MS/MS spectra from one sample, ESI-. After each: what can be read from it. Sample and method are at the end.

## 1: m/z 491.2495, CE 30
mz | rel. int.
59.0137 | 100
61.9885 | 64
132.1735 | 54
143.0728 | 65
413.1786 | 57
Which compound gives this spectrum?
Ion formula probably C23H39O11-. This scan alone may not settle the call. The spectrum may be mixed. tR 15.1 min.

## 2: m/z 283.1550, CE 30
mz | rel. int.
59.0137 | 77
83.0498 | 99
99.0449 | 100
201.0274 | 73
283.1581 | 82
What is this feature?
Ion formula C15H23O5-; adduct and structure open. This scan alone may not settle the call. The spectrum may be mixed. tR 15.1 min.
Fragment ions: 59.0137 C2H3O2-; 83.0498 C5H7O-; 99.0449 C5H7O2-; 283.1581 C15H23O5- precursor

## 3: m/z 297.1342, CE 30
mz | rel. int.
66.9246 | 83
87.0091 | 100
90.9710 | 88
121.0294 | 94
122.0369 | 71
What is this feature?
Ion formula probably C15H21O6-. Another ion of the same compound would help confirm this. The spectrum may be mixed. tR 15.1 min.
Fragment ions: 87.0091 C3H3O3-; 121.0294 C7H5O2-; 122.0369 C7H6O2-•

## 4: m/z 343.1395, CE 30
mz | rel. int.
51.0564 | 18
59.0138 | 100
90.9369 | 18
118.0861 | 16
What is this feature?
Ion formula C16H23O8-; adduct and structure open. This scan alone may not settle the call. The spectrum may be mixed. tR 15.1 min.
Fragment ions: 59.0138 C2H3O2-

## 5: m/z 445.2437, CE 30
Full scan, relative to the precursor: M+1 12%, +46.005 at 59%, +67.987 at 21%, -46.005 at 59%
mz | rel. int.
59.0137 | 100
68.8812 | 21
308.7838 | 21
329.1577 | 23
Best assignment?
Ion formula probably C22H37O9-. This scan alone may not settle the call. tR 15.1 min.
Fragment ions: 59.0137 C2H3O2-

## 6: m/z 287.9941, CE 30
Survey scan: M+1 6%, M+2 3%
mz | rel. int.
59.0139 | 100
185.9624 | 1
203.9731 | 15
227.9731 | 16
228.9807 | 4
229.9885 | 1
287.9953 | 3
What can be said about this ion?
Neutral losses: C2H4O2 to 227.9731. Candidate ion formulas, none certain: C8H8N3O5P2- 0.64. If right, neutral C8H9N3O5P2, [M-H]-. Under C8H8N3O5P2-: main product ions: 227.9731 C6H4N3O3P2-, 203.9731 C4H4N3O3P2-, 59.0139 C2H3O2-. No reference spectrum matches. tR 15.1 min.

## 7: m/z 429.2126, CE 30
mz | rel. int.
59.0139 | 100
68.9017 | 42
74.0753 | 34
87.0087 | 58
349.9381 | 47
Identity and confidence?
Ion formula probably C21H33O9-. The spectrum may be mixed. tR 15.1 min.
Fragment ions: 59.0139 C2H3O2-; 87.0087 C3H3O3-

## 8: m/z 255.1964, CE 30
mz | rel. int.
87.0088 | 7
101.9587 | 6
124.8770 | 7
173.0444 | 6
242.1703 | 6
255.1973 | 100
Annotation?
Ion formula probably C15H27O3-. The spectrum may be mixed. tR 15.1 min.

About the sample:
Organism: Caenorhabditis elegans
Acquired on: Thermo Orbitrap ID-X Tribrid
Preparation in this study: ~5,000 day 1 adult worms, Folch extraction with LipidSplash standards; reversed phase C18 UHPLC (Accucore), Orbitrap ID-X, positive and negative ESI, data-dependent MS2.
Method: negative mode lipidomics, C18
Medium: NGM plates with OP50, 51 mM NaCl
Genotype: osm-8(dr170) mutant
Time: day 1 adult
Material: whole worms (day 1 adults)
Title: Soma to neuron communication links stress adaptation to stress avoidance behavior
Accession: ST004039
